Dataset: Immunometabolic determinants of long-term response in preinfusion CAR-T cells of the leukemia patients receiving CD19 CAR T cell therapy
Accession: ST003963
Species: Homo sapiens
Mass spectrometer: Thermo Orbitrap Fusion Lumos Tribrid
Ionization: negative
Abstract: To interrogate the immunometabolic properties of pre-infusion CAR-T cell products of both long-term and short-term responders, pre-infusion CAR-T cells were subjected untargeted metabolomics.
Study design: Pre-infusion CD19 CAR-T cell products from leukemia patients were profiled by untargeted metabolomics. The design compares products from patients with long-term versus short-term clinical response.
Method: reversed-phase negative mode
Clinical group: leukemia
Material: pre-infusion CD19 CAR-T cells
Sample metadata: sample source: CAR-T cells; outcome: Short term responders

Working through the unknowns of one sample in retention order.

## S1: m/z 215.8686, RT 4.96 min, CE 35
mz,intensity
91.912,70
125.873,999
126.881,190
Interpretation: Reads as inorganic or metal-containing ion. Estimated probability 0.80.

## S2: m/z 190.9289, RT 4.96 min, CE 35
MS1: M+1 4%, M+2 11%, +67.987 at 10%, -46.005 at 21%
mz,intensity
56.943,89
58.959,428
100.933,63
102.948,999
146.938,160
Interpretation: Reads as inorganic or metal-containing ion. Estimated probability 0.80.

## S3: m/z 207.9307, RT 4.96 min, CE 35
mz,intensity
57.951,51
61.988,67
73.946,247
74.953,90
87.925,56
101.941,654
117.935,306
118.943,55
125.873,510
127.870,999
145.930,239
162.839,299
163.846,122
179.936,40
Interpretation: Reads as inorganic or metal-containing ion. Estimated probability 0.80.

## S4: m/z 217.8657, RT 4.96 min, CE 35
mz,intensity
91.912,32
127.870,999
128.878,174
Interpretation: Reads as inorganic or metal-containing ion. Estimated probability 0.80.

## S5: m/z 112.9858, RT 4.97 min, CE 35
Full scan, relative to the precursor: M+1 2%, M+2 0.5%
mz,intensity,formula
68.995,999,CF3- loss of CO2
112.985,31,precursor
Interpretation: Tentatively Trifluoroacetic acid, O=C(O)C(F)(F)F or a related isomer (C2HF3O2, [M-H]-). Estimated probability 0.52.
Possible structures for C2HF3O2 [M-H]- (probability): Trifluoroacetic acid, O=C(O)C(F)(F)F: 49%; not listed: 51%

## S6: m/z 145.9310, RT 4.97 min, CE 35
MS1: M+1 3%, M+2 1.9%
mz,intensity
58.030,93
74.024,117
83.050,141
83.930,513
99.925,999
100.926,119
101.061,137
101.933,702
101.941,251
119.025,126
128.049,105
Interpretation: Reads as inorganic or metal-containing ion. Estimated probability 0.80.

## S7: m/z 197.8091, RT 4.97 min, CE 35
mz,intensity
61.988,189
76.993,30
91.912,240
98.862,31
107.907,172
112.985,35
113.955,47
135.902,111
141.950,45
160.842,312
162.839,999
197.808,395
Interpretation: Reads as inorganic or metal-containing ion. Estimated probability 0.80.

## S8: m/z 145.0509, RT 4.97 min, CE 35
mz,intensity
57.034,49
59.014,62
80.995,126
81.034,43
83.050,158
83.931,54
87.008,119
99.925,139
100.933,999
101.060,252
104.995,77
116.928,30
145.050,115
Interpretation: Ion formula C6H9O4-; adduct and structure open. Much of the strong signal is not assigned to this ion. The spectrum may be mixed.

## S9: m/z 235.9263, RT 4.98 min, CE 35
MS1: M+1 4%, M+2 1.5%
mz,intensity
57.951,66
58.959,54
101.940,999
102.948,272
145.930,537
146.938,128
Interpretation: Reads as inorganic or metal-containing ion. Estimated probability 0.80.

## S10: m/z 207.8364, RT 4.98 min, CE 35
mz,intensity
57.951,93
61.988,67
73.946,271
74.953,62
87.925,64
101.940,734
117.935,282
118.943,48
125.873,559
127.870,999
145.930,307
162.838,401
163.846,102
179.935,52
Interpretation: Reads as inorganic or metal-containing ion. Estimated probability 0.80. The spectrum may be mixed.

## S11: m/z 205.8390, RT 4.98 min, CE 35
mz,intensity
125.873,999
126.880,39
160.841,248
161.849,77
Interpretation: Reads as inorganic or metal-containing ion. Estimated probability 0.80.

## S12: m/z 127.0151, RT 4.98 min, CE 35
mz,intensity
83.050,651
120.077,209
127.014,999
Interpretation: Ion formula probably C4H3N2O3-. This scan alone may not settle the call. The spectrum may be mixed.

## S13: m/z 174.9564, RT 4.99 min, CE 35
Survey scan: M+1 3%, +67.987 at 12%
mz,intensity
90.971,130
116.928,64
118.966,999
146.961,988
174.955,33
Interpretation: Likely calcium adduct ion: CaC3H3O6-. Estimated probability 0.89.

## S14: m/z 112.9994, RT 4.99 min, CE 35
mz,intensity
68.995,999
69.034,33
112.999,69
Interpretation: Ion formula C3HN2O3-; adduct and structure open. Much of the strong signal is not assigned to this ion. The spectrum may be mixed.

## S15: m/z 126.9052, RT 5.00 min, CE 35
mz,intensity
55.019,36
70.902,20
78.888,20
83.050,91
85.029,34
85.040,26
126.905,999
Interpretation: Formula: undetermined. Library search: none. The spectrum may be mixed.
